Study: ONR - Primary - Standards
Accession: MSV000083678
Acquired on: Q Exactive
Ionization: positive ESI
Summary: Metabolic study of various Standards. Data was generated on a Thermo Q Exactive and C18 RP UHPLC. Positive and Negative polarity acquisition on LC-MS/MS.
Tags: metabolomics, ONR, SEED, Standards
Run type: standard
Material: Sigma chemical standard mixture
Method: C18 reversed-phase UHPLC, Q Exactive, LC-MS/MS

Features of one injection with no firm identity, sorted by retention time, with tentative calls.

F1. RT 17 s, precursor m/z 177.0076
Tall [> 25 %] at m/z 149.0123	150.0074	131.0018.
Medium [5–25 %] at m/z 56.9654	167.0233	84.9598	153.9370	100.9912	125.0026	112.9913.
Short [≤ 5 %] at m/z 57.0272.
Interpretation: Probably not a sample metabolite as such: calcium adduct ion, CaC4H9O5+.

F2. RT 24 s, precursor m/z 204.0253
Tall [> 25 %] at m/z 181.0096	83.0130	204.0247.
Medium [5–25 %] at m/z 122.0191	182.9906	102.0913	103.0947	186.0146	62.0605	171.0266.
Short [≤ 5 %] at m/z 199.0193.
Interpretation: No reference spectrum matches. Formula: undetermined.

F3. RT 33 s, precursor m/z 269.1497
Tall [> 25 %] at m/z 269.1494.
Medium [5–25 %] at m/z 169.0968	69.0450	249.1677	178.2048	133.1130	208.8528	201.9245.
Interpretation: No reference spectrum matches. Candidate ion formulas, none certain: C13H21N2O4+ (score 0.20, explains 40%).

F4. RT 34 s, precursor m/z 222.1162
Tall [> 25 %] at m/z 140.0376 [C3H10NO3S+ loss of C6H10]	222.1158 [C9H20NO3S+ (precursor)].
Medium [5–25 %] at m/z 83.0857 [C6H11+ (piece *C1CCCCC1)]	123.0113 [C3H7O3S+ loss of C6H13N]	55.0548 [C4H7+]	199.9972.
Short [≤ 5 %] at m/z 176.9810.
Interpretation: [M+H]+ of C9H19NO3S, probably CAPS, O=S(=O)(O)CCCNC1CCCCC1. Likely class: Organic sulfonic acids and derivatives.
Structure candidates for C9H19NO3S [M+H]+, most likely first: CAPS, O=S(=O)(O)CCCNC1CCCCC1, p=71% | other, p=29%

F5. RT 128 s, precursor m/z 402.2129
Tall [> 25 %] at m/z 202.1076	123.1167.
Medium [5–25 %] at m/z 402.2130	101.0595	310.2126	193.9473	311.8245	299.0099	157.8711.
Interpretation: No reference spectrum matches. Candidate ion formulas, none certain: C19H32NO8+ (score 0.44, explains 59%).

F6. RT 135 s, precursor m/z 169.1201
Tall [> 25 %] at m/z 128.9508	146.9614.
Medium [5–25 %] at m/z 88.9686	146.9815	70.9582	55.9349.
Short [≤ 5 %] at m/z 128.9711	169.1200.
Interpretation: Likely inorganic or metal-containing ion.

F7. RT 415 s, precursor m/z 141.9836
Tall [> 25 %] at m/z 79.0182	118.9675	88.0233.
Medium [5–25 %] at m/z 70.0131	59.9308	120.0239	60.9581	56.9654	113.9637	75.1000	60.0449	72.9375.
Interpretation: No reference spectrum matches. Formula: undetermined.

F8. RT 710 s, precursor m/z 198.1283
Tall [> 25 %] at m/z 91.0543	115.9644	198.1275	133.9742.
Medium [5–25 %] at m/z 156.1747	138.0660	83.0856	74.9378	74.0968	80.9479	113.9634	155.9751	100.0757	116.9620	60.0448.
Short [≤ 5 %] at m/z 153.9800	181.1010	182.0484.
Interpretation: The ion is C14H16N+.

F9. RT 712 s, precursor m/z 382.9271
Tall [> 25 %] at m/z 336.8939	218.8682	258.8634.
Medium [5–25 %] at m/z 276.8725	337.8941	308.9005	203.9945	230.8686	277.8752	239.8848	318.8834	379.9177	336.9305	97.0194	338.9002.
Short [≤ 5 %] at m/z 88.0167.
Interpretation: Likely inorganic or metal-containing ion.
